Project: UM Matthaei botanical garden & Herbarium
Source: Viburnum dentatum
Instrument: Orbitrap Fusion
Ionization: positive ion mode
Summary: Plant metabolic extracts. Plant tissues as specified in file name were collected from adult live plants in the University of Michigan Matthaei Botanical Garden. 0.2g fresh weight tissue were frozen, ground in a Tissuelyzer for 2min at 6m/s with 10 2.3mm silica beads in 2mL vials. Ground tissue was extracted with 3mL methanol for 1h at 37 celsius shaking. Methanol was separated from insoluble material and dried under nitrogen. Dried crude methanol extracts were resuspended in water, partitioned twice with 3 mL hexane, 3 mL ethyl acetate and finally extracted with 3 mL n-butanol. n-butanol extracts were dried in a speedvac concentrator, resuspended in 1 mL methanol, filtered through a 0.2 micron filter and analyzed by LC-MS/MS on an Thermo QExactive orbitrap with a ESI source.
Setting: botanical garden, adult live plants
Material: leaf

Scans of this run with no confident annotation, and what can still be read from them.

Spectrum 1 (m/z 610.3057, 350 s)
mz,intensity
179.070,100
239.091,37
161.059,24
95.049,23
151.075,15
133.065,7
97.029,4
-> Ion C27H48NO14+, likely [M+NH4]+ of C27H44O14; structure open.
Assigned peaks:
- m/z 95.049 C6H7O+
- m/z 97.029 C5H5O2+
- m/z 133.065 C9H9O+
- m/z 151.075 C9H11O2+
- m/z 239.091 C12H15O5+

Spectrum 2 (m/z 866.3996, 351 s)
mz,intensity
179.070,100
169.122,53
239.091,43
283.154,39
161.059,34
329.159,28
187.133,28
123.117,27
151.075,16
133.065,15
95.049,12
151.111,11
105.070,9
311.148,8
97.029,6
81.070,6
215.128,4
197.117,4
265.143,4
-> Low-mass fragments fit 169.122 C10H17O2+, 151.111 C10H15O+, 123.117 C9H15+, 105.070 C8H9+, 97.029 C5H5O2+, 95.049 C6H7O+, 81.070 C6H9+.

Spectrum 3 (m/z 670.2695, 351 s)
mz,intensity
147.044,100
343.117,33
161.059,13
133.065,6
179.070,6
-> Ion C31H44NO15+, likely [M+NH4]+ of C31H40O15; structure open.
Assigned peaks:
- m/z 133.065 C9H9O+
- m/z 147.044 C9H7O2+
- m/z 343.117 C19H19O6+

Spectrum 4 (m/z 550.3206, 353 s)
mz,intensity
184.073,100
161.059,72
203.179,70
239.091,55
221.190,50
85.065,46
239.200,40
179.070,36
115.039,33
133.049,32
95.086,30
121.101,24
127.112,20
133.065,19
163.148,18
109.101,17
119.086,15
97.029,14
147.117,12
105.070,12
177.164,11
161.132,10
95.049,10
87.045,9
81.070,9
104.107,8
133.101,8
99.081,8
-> Low-mass fragments fit 163.148 C12H19+, 161.132 C12H17+, 147.117 C11H15+, 133.101 C10H13+, 127.112 C8H15O+, 121.101 C9H13+, 119.086 C9H11+, 115.039 C5H7O3+, 109.101 C8H13+, 105.070 C8H9+, 104.107 C5H14NO+, 99.081 C6H11O+, 97.029 C5H5O2+, 95.086 C7H11+, 95.049 C6H7O+, 87.045 C4H7O2+, 85.065 C5H9O+, 81.070 C6H9+.

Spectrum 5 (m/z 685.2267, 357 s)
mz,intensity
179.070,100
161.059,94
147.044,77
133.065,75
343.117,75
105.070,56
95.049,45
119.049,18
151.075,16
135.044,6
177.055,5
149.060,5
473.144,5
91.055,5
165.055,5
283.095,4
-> Tentative composition C38H37O12+.
Assigned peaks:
- m/z 91.055 C7H7+
- m/z 95.049 C6H7O+
- m/z 105.070 C8H9+
- m/z 119.049 C8H7O+
- m/z 133.065 C9H9O+
- m/z 135.044 C8H7O2+
- m/z 147.044 C9H7O2+
- m/z 149.060 C9H9O2+
- m/z 151.075 C9H11O2+
- m/z 165.055 C9H9O3+
- m/z 177.055 C10H9O3+
- m/z 343.117 C19H19O6+
- m/z 473.144 C24H25O10+

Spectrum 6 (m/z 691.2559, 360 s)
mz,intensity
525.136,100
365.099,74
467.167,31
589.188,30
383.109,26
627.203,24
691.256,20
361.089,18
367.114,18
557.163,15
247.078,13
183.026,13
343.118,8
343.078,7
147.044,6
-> Ion C32H44NaO15+, likely [M+Na]+ of C32H44O15; structure open.
Assigned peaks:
- m/z 147.044 C9H7O2+
- m/z 183.026 C6H8NaO5+
- m/z 247.078 C8H16NaO7+
- m/z 343.118 C19H19O6+
- m/z 361.089 C16H18NaO8+
- m/z 365.099 C19H18NaO6+
- m/z 367.114 C19H20NaO6+
- m/z 383.109 C19H20NaO7+
- m/z 467.167 C24H28NaO8+
- m/z 557.163 C26H30NaO12+ (loss of C6H14O3)
- m/z 589.188 C27H34NaO13+ (loss of C5H10O2)
- m/z 691.256 C32H44NaO15+ (precursor)

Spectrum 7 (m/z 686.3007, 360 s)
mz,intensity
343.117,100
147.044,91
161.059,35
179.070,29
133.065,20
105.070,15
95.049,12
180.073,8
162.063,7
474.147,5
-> Tentative composition C32H48NO15+.
Assigned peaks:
- m/z 95.049 C6H7O+
- m/z 105.070 C8H9+
- m/z 133.065 C9H9O+
- m/z 147.044 C9H7O2+
- m/z 343.117 C19H19O6+
- m/z 474.147 C16H28NO15+

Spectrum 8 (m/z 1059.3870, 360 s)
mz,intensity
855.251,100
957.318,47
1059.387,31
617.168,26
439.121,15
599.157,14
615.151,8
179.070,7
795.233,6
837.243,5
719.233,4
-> Tentative composition C46H68NaO26+.
Assigned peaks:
- m/z 439.121 C18H24NaO11+
- m/z 617.168 C24H34NaO17+
- m/z 795.233 C34H44NaO20+
- m/z 837.243 C36H46NaO21+
- m/z 855.251 C36H48NaO22+
- m/z 1059.387 C46H68NaO26+ (precursor)

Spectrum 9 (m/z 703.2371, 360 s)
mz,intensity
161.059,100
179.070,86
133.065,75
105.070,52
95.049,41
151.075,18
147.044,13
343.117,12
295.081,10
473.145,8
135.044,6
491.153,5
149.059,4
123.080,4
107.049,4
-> Candidate ion formulas, none certain: C38H39O13+ (score 0.78, explains 97%). If right, neutral C38H38O13, [M+H]+. Under C38H39O13+: assigned ions: 473.145 C24H25O10+, 343.117 C19H19O6+, 295.081 C14H15O7+, 151.075 C9H11O2+, 149.059 C9H9O2+, 147.044 C9H7O2+, 135.044 C8H7O2+, 133.065 C9H9O+, 123.080 C8H11O+, 107.049 C7H7O+, 105.070 C8H9+, 95.049 C6H7O+.

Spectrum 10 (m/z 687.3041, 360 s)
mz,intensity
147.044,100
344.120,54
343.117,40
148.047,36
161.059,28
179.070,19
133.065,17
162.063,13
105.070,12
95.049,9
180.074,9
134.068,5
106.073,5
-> Low-mass fragments fit 105.070 C8H9+, 95.049 C6H7O+.

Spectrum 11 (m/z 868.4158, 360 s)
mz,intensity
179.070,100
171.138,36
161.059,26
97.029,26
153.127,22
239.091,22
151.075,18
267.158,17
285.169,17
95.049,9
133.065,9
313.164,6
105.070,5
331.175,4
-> Ion C39H66NO20+, likely [M+NH4]+ of C39H62O20; structure open. This scan alone may not settle the call.
Assigned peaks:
- m/z 95.049 C6H7O+
- m/z 97.029 C5H5O2+
- m/z 105.070 C8H9+
- m/z 133.065 C9H9O+
- m/z 151.075 C9H11O2+
- m/z 153.127 C10H17O+
- m/z 171.138 C10H19O2+
- m/z 239.091 C12H15O5+
- m/z 285.169 C15H25O5+
- m/z 313.164 C16H25O6+
- m/z 331.175 C16H27O7+

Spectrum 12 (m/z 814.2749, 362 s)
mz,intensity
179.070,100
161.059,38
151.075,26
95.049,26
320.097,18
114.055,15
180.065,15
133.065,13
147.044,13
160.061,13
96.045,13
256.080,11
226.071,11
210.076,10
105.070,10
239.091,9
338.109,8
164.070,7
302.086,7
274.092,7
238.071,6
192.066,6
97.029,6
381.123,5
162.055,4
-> Tentative composition C36H48NO20+. Another ion of the same compound would help confirm this.
Assigned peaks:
- m/z 95.049 C6H7O+
- m/z 97.029 C5H5O2+
- m/z 105.070 C8H9+
- m/z 133.065 C9H9O+
- m/z 147.044 C9H7O2+
- m/z 151.075 C9H11O2+
- m/z 160.061 C6H10NO4+
- m/z 162.055 C9H8NO2+
- m/z 164.070 C9H10NO2+
- m/z 192.066 C10H10NO3+
- m/z 210.076 C10H12NO4+
- m/z 226.071 C10H12NO5+
- m/z 238.071 C11H12NO5+
- m/z 239.091 C12H15O5+
- m/z 274.092 C11H16NO7+
- m/z 338.109 C12H20NO10+
- m/z 381.123 C11H25O14+

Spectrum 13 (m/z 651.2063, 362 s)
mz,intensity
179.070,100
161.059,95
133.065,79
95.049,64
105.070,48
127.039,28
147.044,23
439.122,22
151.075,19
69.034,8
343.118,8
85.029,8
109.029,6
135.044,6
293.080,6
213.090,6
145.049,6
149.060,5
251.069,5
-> Tentative composition C34H35O13+.
Assigned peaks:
- m/z 69.034 C4H5O+
- m/z 85.029 C4H5O2+
- m/z 95.049 C6H7O+
- m/z 105.070 C8H9+
- m/z 109.029 C6H5O2+
- m/z 127.039 C6H7O3+
- m/z 133.065 C9H9O+
- m/z 135.044 C8H7O2+
- m/z 145.049 C6H9O4+
- m/z 147.044 C9H7O2+
- m/z 149.060 C9H9O2+
- m/z 151.075 C9H11O2+
- m/z 213.090 C14H13O2+
- m/z 293.080 C18H13O4+
- m/z 343.118 C19H19O6+

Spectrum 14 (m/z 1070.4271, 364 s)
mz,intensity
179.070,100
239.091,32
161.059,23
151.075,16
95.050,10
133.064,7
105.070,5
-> Low-mass fragments fit 105.070 C8H9+, 95.050 C6H7O+.

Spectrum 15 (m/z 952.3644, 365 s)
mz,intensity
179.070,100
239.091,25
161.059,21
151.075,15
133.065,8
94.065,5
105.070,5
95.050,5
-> Low-mass fragments fit 105.070 C8H9+, 94.065 C6H8N+.

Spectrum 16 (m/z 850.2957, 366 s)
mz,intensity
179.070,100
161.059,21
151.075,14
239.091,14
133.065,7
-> Tentative composition C36H52NO22+.
Assigned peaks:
- m/z 133.065 C9H9O+
- m/z 151.075 C9H11O2+
- m/z 239.091 C12H15O5+

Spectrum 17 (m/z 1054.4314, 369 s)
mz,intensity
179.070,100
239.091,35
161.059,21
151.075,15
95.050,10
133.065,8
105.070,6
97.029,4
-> Low-mass fragments fit 105.070 C8H9+, 95.050 C6H7O+.

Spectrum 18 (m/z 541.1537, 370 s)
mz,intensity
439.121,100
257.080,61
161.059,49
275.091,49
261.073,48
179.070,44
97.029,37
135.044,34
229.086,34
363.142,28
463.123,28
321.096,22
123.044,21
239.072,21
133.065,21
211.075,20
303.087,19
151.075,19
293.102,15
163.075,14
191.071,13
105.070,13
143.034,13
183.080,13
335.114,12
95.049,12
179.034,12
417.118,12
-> The ion is C24H29O14+.
Assigned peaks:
- m/z 95.049 C6H7O+
- m/z 97.029 C5H5O2+
- m/z 105.070 C8H9+
- m/z 123.044 C7H7O2+
- m/z 133.065 C9H9O+
- m/z 135.044 C8H7O2+
- m/z 143.034 C6H7O4+
- m/z 151.075 C9H11O2+
- m/z 163.075 C10H11O2+
- m/z 179.034 C9H7O4+
- m/z 183.080 C13H11O+
- m/z 191.071 C11H11O3+
- m/z 211.075 C14H11O2+
- m/z 229.086 C14H13O3+
- m/z 257.080 C15H13O4+
- m/z 275.091 C15H15O5+
- m/z 293.102 C15H17O6+
- m/z 303.087 C16H15O6+
- m/z 335.114 C17H19O7+
- m/z 417.118 C21H21O9+ (loss of C3H8O5)
- m/z 463.123 C22H23O11+ (loss of C2H6O3)

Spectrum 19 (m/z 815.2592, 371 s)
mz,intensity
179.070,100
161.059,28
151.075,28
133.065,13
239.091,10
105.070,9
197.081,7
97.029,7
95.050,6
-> Tentative composition C36H47O21+.
Assigned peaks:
- m/z 95.050 C6H7O+
- m/z 97.029 C5H5O2+
- m/z 105.070 C8H9+
- m/z 133.065 C9H9O+
- m/z 151.075 C9H11O2+
- m/z 197.081 C10H13O4+
- m/z 239.091 C12H15O5+
